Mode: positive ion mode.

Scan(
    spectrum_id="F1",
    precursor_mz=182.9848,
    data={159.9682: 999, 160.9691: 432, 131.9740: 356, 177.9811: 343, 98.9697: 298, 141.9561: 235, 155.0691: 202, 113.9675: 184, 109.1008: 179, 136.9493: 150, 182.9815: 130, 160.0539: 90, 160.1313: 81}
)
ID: Reads as inorganic or metal-containing ion. (p = 0.80). Retention time: 406 s.

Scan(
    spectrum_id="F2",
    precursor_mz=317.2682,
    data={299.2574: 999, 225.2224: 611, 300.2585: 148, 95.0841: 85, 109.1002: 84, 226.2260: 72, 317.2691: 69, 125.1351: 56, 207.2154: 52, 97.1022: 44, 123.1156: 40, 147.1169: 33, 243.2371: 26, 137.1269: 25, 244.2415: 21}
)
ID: Tentatively the lipid MG 15:0 (C18H36O4, [M+H]+). This scan alone may not settle the call. (p = 0.53). Retention time: 413 s.
Assigned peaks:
317.2691 = C18H37O4+ precursor
299.2574 = C18H35O3+
123.1156 = C9H15+
109.1002 = C8H13+
95.0841 = C7H11+

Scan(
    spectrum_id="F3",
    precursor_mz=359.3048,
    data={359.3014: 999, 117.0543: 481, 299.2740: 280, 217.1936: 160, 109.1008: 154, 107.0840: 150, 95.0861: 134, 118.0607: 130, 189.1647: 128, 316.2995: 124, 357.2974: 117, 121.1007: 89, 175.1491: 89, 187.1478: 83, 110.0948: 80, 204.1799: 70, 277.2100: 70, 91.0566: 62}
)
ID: Best ion formula, uncertain: C23H39N2O+. This scan alone may not settle the call. Retention time: 411 s.

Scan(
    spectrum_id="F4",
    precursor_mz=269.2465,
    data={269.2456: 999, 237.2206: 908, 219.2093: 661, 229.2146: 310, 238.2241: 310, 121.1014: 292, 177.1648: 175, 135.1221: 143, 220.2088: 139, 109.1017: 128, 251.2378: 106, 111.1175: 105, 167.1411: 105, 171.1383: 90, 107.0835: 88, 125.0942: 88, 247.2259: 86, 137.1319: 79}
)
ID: The ion is C17H33O2+. (p = 1.00). Retention time: 414 s.
Assigned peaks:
269.2456 = C17H33O2+ precursor
251.2378 = C17H31O+
237.2206 = C16H29O+
229.2146 = C14H29O2+
219.2093 = C16H27+
171.1383 = C10H19O2+
167.1411 = C11H19O+
137.1319 = C10H17+
121.1014 = C9H13+
111.1175 = C8H15+
109.1017 = C8H13+

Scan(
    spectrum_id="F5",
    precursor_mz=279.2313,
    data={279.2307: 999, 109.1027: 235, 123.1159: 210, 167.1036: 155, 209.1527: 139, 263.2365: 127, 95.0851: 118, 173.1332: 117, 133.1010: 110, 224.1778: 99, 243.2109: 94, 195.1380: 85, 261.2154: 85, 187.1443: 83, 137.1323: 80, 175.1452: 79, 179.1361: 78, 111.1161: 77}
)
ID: The ion is C18H31O2+. Retention time: 419 s.

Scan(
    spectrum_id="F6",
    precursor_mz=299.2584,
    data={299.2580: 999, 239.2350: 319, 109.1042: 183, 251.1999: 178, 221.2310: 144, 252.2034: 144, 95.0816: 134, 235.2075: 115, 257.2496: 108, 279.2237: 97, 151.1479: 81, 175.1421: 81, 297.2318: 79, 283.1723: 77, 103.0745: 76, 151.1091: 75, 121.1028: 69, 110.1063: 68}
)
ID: Best ion formula, uncertain: C18H35O3+. Retention time: 414 s.

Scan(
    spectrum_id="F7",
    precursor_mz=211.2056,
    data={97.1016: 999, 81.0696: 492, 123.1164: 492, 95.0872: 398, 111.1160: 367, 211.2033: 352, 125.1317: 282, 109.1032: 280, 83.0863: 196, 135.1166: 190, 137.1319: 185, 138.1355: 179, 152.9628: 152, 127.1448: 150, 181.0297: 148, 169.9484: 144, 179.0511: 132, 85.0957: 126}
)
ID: C14H27O+; most likely C14H26O as [M+H]+. No structure assigned. (p = 0.72). Retention time: 417 s.
Assigned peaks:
211.2033 = C14H27O+ precursor
137.1319 = C10H17+
125.1317 = C9H17+
123.1164 = C9H15+
111.1160 = C8H15+
97.1016 = C7H13+
83.0863 = C6H11+
81.0696 = C6H9+

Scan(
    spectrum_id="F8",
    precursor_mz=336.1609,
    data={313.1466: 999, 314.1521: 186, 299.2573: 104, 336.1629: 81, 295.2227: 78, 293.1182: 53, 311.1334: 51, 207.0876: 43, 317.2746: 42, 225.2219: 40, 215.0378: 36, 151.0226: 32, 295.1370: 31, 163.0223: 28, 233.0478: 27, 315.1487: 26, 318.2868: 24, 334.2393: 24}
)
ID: Reads as metal adduct ion. (p = 0.56). Retention time: 414 s.

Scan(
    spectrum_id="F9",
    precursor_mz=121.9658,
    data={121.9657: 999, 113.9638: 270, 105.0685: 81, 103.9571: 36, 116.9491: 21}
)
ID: Reads as inorganic or metal-containing ion. This scan alone may not settle the call. (p = 0.70). Retention time: 407 s.

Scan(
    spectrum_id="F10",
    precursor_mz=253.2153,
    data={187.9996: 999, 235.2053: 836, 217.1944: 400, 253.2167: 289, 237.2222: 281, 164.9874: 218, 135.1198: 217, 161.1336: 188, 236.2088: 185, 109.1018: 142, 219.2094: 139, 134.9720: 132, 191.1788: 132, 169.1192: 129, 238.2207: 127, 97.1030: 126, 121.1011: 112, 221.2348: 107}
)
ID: Best ion formula, uncertain: C16H29O2+. Some main peaks are unassigned, so the spectrum may be mixed. Retention time: 408 s.

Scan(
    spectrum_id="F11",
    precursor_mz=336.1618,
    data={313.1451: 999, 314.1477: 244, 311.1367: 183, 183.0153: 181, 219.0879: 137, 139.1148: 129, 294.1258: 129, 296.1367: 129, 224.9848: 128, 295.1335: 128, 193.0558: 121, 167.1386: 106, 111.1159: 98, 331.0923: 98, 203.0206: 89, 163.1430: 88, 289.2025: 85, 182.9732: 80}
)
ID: Fragments with one fitting formula: 163.1430 C7H19N2O2+, 111.1159 C8H15+. No confident formula. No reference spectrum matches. Retention time: 417 s.

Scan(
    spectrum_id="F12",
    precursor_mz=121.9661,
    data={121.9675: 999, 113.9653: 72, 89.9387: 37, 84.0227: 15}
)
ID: Likely iron adduct ion: FeC2H5NNa+. This scan alone may not settle the call. (p = 0.91). Retention time: 420 s.

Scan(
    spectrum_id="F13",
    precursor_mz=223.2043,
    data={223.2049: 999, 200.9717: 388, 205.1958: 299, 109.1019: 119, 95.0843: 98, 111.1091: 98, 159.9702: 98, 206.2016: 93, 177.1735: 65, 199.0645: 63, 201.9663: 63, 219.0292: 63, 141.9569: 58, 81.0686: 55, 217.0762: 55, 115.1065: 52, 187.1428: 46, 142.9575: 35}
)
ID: C15H27O+; most likely C15H26O as [M+H]+. No structure assigned. Retention time: 412 s.

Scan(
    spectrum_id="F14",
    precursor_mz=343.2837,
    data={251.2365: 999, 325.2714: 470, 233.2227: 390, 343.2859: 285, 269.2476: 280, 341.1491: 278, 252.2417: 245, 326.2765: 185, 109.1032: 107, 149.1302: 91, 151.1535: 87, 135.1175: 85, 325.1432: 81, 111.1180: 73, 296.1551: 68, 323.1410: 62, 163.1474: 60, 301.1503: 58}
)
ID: Tentatively the lipid MG 17:1 (C20H38O4, [M+H]+). This scan alone may not settle the call. (p = 0.70). Retention time: 424 s.
Assigned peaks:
343.2859 = C20H39O4+ precursor
325.2714 = C20H37O3+
269.2476 = C17H33O2+
251.2365 = C17H31O+
163.1474 = C12H19+
135.1175 = C10H15+

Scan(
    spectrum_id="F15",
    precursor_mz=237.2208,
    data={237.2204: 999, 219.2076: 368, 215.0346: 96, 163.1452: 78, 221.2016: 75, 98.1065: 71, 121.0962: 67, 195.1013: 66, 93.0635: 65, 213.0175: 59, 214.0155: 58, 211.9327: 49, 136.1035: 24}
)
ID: C16H29O+; most likely C16H28O as [M+H]+. No structure assigned. Retention time: 406 s.

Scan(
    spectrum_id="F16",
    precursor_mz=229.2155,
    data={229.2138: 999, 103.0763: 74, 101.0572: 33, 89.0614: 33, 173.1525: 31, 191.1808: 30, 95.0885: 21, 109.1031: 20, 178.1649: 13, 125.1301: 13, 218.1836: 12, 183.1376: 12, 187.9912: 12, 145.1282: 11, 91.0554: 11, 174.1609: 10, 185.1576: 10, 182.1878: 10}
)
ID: C14H29O2+; most likely C14H28O2 as [M+H]+. No structure assigned. Retention time: 416 s.

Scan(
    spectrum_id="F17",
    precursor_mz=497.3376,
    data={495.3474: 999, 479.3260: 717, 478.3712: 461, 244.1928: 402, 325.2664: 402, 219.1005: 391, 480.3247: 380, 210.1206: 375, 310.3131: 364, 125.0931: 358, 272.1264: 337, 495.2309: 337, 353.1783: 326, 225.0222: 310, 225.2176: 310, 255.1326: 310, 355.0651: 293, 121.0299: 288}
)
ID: Precursor loses H2O to 479.3260. No confident formula. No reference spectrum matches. Retention time: 424 s.

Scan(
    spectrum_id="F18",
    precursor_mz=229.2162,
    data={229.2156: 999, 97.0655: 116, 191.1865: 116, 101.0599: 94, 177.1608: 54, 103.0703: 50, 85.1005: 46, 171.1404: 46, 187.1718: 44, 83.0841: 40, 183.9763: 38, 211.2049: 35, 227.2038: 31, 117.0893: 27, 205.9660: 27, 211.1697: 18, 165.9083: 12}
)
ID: C14H29O2+; most likely C14H28O2 as [M+H]+. No structure assigned. Retention time: 418 s.

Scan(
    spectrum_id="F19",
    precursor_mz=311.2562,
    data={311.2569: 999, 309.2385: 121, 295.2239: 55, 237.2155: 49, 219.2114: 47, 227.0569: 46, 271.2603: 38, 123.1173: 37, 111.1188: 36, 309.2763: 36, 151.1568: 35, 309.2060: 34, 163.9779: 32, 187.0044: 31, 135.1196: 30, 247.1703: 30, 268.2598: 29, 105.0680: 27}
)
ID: The ion is C19H35O3+. This scan alone may not settle the call. Retention time: 404 s.

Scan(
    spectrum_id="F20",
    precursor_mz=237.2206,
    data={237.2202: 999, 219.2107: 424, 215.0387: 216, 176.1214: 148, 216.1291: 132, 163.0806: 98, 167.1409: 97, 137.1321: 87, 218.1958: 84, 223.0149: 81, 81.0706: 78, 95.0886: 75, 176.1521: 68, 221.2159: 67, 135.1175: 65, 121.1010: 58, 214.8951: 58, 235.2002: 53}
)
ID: C16H29O+; most likely C16H28O as [M+H]+. No structure assigned. Retention time: 410 s.

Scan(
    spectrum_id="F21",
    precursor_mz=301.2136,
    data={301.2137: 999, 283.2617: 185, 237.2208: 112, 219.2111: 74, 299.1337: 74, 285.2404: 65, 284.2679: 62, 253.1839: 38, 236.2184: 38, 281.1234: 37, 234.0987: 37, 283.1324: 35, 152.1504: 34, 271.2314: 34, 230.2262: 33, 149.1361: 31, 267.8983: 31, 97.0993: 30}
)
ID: The ion is C18H30NaO2+. This ion alone may not settle the call. Retention time: 420 s.

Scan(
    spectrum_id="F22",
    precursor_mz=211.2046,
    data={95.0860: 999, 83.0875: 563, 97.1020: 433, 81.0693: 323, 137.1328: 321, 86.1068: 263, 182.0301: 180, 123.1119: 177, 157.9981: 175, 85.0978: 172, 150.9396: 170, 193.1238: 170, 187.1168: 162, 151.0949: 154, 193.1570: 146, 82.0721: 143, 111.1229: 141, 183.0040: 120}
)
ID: C14H27O+; most likely C14H26O as [M+H]+. No structure assigned. Some main peaks are unassigned, so the spectrum may be mixed. Retention time: 419 s.

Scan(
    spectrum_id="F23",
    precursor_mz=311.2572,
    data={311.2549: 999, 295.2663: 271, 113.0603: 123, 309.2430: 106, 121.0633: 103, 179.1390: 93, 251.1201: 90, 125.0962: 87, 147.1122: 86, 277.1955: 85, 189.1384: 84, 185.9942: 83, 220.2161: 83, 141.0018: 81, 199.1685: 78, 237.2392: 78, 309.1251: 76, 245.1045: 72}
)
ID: Best ion formula, uncertain: C19H35O3+. Retention time: 410 s.

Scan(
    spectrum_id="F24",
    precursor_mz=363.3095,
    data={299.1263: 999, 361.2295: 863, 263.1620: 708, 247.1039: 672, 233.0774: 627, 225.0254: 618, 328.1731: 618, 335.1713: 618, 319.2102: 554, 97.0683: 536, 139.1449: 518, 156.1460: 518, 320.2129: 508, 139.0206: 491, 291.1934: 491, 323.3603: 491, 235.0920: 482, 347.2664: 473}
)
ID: The ion is C20H43O5+. This scan alone may not settle the call. Some main peaks are unassigned, so the spectrum may be mixed. Retention time: 404 s.

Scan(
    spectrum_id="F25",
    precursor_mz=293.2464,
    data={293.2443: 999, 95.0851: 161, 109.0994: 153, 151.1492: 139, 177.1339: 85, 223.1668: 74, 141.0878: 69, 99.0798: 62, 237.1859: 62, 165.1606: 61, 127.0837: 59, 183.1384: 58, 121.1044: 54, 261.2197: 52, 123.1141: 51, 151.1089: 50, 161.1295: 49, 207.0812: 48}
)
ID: The ion is C19H33O2+. Retention time: 410 s.

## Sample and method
Sample origin: Homo sapiens
Instrument: maXis
Preparation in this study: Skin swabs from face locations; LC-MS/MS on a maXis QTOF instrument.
Time: day 14, 88 hours after use
Treatment: Colgate facial cleanser
Material: facial skin swab
Project: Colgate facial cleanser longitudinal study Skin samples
